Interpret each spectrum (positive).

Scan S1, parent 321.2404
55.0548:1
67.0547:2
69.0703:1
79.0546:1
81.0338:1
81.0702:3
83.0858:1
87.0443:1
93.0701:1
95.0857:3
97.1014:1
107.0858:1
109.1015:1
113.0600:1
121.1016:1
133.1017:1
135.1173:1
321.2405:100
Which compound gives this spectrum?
Tentative composition C18H34NaO3+. Estimated probability 0.78.
Peak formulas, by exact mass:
  55.0548 C4H7+
  67.0547 C5H7+
  69.0703 C5H9+
  79.0546 C6H7+
  81.0338 C5H5O+
  81.0702 C6H9+
  83.0858 C6H11+
  87.0443 C4H7O2+
  93.0701 C7H9+
  95.0857 C7H11+
  97.1014 C7H13+
  107.0858 C8H11+
  109.1015 C8H13+
  113.0600 C6H9O2+
  121.1016 C9H13+
  133.1017 C10H13+
  135.1173 C10H15+
  321.2405 C18H34NaO3+ (precursor)

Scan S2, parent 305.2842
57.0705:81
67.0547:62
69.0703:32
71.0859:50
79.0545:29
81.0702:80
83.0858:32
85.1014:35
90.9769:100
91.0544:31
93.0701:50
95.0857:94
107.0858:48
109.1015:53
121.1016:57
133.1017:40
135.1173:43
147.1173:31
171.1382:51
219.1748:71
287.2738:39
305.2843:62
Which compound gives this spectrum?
Ion formula C21H37O+; adduct and structure open. Estimated probability 0.96.
Peak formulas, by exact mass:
  57.0705 C4H9+
  67.0547 C5H7+
  69.0703 C5H9+
  71.0859 C5H11+
  79.0545 C6H7+
  81.0702 C6H9+
  83.0858 C6H11+
  85.1014 C6H13+
  91.0544 C7H7+
  93.0701 C7H9+
  95.0857 C7H11+
  107.0858 C8H11+
  109.1015 C8H13+
  121.1016 C9H13+
  133.1017 C10H13+
  135.1173 C10H15+
  147.1173 C11H15+
  219.1748 C15H23O+
  287.2738 C21H35+
  305.2843 C21H37O+ (precursor)

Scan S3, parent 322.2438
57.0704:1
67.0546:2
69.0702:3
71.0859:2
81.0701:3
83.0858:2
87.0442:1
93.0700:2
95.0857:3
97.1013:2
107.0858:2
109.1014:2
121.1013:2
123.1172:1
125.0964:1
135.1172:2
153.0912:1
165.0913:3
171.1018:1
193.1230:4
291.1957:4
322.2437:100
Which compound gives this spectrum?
Tentative composition C18H34NaO3+. What was isolated is the M+1 isotope of that ion. Estimated probability 0.75.
